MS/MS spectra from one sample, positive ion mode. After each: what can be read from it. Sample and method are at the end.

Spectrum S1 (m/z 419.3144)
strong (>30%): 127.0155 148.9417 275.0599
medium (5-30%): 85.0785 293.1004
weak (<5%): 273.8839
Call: Tentative composition C26H43O4+. A better scan would help confirm this. Some main peaks are unassigned, so the spectrum may be mixed. Observed at 14.4 min.

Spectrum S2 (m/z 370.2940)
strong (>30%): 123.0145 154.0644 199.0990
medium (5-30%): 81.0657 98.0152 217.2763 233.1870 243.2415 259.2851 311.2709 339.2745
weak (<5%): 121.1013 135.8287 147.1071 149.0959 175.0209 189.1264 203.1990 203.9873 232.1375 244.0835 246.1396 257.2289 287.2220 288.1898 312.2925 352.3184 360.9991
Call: Tentative composition C21H40NO4+. Observed at 14.4 min.

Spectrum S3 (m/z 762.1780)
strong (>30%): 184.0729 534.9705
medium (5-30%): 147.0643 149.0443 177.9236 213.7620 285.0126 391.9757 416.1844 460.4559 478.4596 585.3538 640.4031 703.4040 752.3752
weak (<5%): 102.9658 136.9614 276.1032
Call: Reads as siloxane background ion. A better scan would help confirm this. Estimated probability 0.93. Observed at 14.5 min.

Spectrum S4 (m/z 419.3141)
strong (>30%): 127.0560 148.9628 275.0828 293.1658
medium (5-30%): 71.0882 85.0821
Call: Tentative composition C26H43O4+. A better scan would help confirm this. Some main peaks are unassigned, so the spectrum may be mixed. Observed at 14.5 min.

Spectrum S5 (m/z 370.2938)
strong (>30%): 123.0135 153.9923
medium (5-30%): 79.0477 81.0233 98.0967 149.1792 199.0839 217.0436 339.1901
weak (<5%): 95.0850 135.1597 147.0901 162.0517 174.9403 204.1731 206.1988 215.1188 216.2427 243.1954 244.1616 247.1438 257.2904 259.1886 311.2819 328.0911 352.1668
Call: Tentative composition C21H40NO4+. A better scan would help confirm this. Observed at 14.5 min.

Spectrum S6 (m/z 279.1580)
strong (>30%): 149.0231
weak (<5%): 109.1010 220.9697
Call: Likely formula C16H22O4 ([M+H]+, ion C16H23O4+). Class: Benzene and substituted derivatives. Estimated probability 0.91. Observed at 14.6 min.
Peak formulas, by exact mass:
  m/z 149.0231 C8H5O3+ (C8H18O lost)
Structure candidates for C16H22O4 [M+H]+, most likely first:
  30% Dibutyl phthalate, CCCCOC(=O)c1ccccc1C(=O)OCCCC
  8% Diisobutyl phthalate, CC(C)COC(=O)c1ccccc1C(=O)OCC(C)C
  5% MEHP, CCCCC(CC)COC(=O)c1ccccc1C(=O)O
  5% Octyl hydrogen phthalate, CCCCCCCCOC(=O)c1ccccc1C(=O)O
  52% something else

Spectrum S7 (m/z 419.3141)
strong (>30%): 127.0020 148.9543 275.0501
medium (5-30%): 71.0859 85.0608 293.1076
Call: Likely formula C26H42O4 ([M+H]+, ion C26H43O4+). Some main peaks are unassigned, so the spectrum may be mixed. Observed at 14.7 min.

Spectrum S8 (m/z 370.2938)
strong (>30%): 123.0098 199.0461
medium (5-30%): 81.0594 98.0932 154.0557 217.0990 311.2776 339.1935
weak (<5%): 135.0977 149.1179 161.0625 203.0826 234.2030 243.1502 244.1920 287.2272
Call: Tentative composition C21H40NO4+. A better scan would help confirm this. Some main peaks are unassigned, so the spectrum may be mixed. Observed at 14.9 min.

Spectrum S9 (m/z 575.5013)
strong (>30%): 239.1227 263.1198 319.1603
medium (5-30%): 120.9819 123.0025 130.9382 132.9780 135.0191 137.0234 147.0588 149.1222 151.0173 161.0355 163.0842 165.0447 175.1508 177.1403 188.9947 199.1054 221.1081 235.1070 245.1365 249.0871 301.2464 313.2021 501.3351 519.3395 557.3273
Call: The ion is C37H67O4+. A better scan would help confirm this. Some main peaks are unassigned, so the spectrum may be mixed. Observed at 15.0 min.

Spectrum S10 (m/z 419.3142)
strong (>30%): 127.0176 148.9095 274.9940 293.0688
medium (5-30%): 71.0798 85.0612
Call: The ion is C26H43O4+. A better scan would help confirm this. Some main peaks are unassigned, so the spectrum may be mixed. Observed at 15.0 min.

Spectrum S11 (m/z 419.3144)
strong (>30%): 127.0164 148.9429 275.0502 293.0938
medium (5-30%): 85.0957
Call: Tentative composition C26H43O4+. A better scan would help confirm this. Some main peaks are unassigned, so the spectrum may be mixed. Observed at 15.1 min.

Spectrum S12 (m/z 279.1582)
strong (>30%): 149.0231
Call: Likely formula C16H22O4 ([M+H]+, ion C16H23O4+). Estimated probability 0.82. Observed at 15.2 min.
Peak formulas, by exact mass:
  m/z 149.0231 C8H5O3+ (C8H18O lost)
Structure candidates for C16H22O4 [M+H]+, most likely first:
  27% Dibutyl phthalate, CCCCOC(=O)c1ccccc1C(=O)OCCCC
  7% Octyl hydrogen phthalate, CCCCCCCCOC(=O)c1ccccc1C(=O)O
  7% Diisobutyl phthalate, CC(C)COC(=O)c1ccccc1C(=O)OCC(C)C
  59% something else

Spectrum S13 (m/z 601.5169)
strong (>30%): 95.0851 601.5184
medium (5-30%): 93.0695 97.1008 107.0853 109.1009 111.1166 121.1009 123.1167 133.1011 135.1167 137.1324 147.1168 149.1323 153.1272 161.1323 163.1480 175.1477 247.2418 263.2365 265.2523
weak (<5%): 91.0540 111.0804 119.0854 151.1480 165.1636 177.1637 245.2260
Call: Likely formula C39H70O5 ([M+H-H2O]+, ion C39H69O4+). Estimated probability 0.84. Observed at 15.2 min.
Peak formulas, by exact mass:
  m/z 91.0540 C7H7+
  m/z 93.0695 C7H9+
  m/z 95.0851 C7H11+
  m/z 97.1008 C7H13+
  m/z 107.0853 C8H11+
  m/z 109.1009 C8H13+
  m/z 111.0804 C7H11O+
  m/z 111.1166 C8H15+
  m/z 119.0854 C9H11+
  m/z 121.1009 C9H13+
  m/z 123.1167 C9H15+
  m/z 133.1011 C10H13+
  m/z 135.1167 C10H15+
  m/z 137.1324 C10H17+
  m/z 147.1168 C11H15+
  m/z 149.1323 C11H17+
  m/z 151.1480 C11H19+
  m/z 153.1272 C10H17O+
  m/z 161.1323 C12H17+
  m/z 163.1480 C12H19+
  m/z 165.1636 C12H21+
  m/z 175.1477 C13H19+
  m/z 177.1637 C13H21+
  m/z 245.2260 C18H29+
  m/z 247.2418 C18H31+
  m/z 263.2365 C18H31O+
  m/z 265.2523 C18H33O+
  m/z 601.5184 precursor

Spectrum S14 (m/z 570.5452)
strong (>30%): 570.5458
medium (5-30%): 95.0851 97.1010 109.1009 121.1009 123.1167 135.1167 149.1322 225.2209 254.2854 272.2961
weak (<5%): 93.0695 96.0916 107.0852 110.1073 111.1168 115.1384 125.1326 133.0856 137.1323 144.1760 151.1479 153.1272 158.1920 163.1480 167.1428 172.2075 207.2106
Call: Small ions: 163.1480 C12H19+, 153.1272 C10H17O+, 151.1479 C11H19+, 149.1322 C11H17+, 137.1323 C10H17+, 135.1167 C10H15+, 125.1326 C9H17+, 123.1167 C9H15+, 121.1009 C9H13+, 111.1168 C8H15+, 109.1009 C8H13+, 107.0852 C8H11+, 97.1010 C7H13+, 95.0851 C7H11+, 93.0695 C7H9+. Observed at 15.2 min.

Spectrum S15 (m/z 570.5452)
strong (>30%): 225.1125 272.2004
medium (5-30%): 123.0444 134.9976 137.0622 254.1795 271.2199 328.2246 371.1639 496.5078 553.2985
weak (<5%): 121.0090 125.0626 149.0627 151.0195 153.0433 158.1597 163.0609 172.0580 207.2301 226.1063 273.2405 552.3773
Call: Formula candidates: C35H72NO4+, score 0.58. Top candidate: [M+NH4]+ of C35H68O4. Under C35H72NO4+: peaks explained: 496.5078 C32H66NO2+, 273.2405 C16H33O3+, 123.0444 C7H7O2+. Observed at 15.2 min.

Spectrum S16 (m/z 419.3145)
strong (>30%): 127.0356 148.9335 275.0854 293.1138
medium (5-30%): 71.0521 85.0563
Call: Tentative composition C26H43O4+. A better scan would help confirm this. Some main peaks are unassigned, so the spectrum may be mixed. Observed at 15.3 min.

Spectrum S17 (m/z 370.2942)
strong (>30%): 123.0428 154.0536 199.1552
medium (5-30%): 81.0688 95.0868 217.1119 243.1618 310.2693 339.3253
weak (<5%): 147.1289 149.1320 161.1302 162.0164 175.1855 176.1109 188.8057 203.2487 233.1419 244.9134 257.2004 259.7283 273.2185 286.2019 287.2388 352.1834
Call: Tentative composition C21H40NO4+. A better scan would help confirm this. Estimated probability 0.71. Observed at 15.3 min.
Peak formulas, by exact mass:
  m/z 81.0688 C6H9+
  m/z 123.0428 C7H7O2+
  m/z 149.1320 C11H17+

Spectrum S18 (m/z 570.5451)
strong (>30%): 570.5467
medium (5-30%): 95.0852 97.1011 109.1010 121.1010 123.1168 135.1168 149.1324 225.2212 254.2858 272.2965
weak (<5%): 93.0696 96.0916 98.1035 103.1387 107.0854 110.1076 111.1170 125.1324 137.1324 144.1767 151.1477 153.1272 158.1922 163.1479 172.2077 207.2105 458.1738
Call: Small ions: 163.1479 C12H19+, 153.1272 C10H17O+, 151.1477 C11H19+, 149.1324 C11H17+, 137.1324 C10H17+, 135.1168 C10H15+, 125.1324 C9H17+, 123.1168 C9H15+, 121.1010 C9H13+, 111.1170 C8H15+, 109.1010 C8H13+, 107.0854 C8H11+, 97.1011 C7H13+, 95.0852 C7H11+, 93.0696 C7H9+. Observed at 15.4 min.

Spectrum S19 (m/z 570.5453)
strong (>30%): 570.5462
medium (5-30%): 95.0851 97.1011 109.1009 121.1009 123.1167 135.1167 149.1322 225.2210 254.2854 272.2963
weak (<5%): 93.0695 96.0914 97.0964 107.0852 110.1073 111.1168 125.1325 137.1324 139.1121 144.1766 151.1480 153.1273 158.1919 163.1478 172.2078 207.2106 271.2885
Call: Small ions: 163.1478 C12H19+, 153.1273 C10H17O+, 151.1480 C11H19+, 149.1322 C11H17+, 139.1121 C9H15O+, 137.1324 C10H17+, 135.1167 C10H15+, 125.1325 C9H17+, 123.1167 C9H15+, 121.1009 C9H13+, 111.1168 C8H15+, 109.1009 C8H13+, 107.0852 C8H11+, 97.1011 C7H13+, 95.0851 C7H11+, 93.0695 C7H9+. Observed at 15.5 min.

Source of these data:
Sample origin: Homo sapiens
Instrument: LTQ Velos ETD
Sample metadata: method: LC-MS/MS lipidomics positive mode; material: blood plasma; clinical group: undiagnosed disease network participant (proband or relative)
Study: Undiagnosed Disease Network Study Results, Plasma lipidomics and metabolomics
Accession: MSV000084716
